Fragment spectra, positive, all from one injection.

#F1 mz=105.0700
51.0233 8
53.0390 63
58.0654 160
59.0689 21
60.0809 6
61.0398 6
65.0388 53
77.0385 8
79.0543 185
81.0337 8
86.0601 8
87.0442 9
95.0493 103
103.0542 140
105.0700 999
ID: Composition C8H9+; not identified further. RT = 3.2 min

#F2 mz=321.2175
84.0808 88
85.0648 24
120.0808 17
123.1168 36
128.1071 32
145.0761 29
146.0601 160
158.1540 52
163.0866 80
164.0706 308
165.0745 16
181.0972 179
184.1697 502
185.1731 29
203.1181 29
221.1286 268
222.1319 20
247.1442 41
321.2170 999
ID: Tentative formulas, best first: C18H29N2O3+ 0.62. If right, neutral C18H28N2O3, [M+H]+. If C18H29N2O3+: main product ions: 247.1442 C14H19N2O2+, 221.1286 C12H17N2O2+, 203.1181 C12H15N2O+, 184.1697 C11H22NO+, 181.0972 C9H13N2O2+, 164.0706 C9H10NO2+, 163.0866 C9H11N2O+, 158.1540 C9H20NO+, 146.0601 C9H8NO+, 145.0761 C9H9N2+, 128.1071 C7H14NO+, 123.1168 C9H15+, 85.0648 C5H9O+, 84.0808 C5H10N+. RT = 3.2 min

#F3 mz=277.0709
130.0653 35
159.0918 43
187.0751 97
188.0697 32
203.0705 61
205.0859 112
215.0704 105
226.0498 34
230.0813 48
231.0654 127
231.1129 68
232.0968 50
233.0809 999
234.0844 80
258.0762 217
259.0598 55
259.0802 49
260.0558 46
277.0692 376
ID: Ion C14H13O6+, likely [M+H]+ of C14H12O6; structure open. RT = 3.2 min.
Peak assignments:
  187.0751: C12H11O2+ (loss of C2H2O4)
  203.0705: C12H11O3+ (loss of C2H2O3)
  205.0859: C12H13O3+ (loss of C2O3)
  215.0704: C13H11O3+ (loss of CH2O3)
  231.0654: C13H11O4+ (loss of CH2O2)
  233.0809: C13H13O4+ (loss of CO2)
  259.0598: C14H11O5+ (loss of H2O)
  277.0692: C14H13O6+ (precursor)

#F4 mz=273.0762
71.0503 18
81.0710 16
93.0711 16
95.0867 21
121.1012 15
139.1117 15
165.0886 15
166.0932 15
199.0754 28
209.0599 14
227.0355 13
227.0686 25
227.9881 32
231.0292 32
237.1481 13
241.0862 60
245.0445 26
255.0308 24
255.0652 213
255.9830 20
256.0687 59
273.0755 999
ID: Ion C15H13O5+, likely [M+H]+ of C15H12O5; structure open. RT = 3.2 min.
Peak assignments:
  199.0754: C13H11O2+ (loss of C2H2O3)
  209.0599: C14H9O2+ (loss of CH2O2 + H2O)
  231.0292: C12H7O5+ (loss of C3H6)
  245.0445: C13H9O5+ (loss of C2H4)
  255.0652: C15H11O4+ (loss of H2O)
  273.0755: C15H13O5+ (precursor)

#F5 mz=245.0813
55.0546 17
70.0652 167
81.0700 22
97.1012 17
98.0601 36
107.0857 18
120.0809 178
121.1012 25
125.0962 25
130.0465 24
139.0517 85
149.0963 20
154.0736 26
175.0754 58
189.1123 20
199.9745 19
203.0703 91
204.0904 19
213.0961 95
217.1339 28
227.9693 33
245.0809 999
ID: Precursor loses C2H2O to 203.0703. Small ions: 107.0857 C8H11+, 98.0601 C5H8NO+, 81.0700 C6H9+, 70.0652 C4H8N+, 55.0546 C4H7+. RT = 3.3 min

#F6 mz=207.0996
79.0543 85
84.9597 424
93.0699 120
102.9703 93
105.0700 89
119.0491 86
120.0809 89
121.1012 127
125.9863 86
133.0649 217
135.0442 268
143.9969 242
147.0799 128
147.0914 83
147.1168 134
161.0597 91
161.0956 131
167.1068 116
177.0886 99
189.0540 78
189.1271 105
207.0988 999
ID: Precursor loses CH2O to 177.0886. Small ions: 147.1168 C11H15+, 147.0914 C9H11N2+, 93.0699 C7H9+, 79.0543 C6H7+. RT = 3.3 min

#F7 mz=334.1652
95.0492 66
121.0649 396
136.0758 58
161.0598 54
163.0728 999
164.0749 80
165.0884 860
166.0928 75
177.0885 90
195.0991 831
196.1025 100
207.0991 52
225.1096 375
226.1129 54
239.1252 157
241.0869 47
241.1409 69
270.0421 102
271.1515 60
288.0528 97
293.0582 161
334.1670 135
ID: Composition C18H24NO5+; not identified further. A better scan would help confirm this. Much of the strong signal is not assigned to this ion. RT = 3.3 min

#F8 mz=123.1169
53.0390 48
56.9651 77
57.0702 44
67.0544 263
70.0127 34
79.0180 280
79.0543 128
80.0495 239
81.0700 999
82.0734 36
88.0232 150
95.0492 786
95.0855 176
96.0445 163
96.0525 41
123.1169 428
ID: Composition C9H15+; not identified further. RT = 3.3 min

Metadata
Source: Alternaria
Mass spectrometer: Q Exactive
Preparation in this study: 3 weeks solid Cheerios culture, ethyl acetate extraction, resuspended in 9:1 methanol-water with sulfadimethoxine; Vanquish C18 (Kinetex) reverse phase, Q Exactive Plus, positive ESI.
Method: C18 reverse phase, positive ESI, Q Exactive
Material: fungal culture extract
Extract: ethyl acetate
Time: 3 weeks
Project: Chemical and Genetic Fungal Diversity
Repository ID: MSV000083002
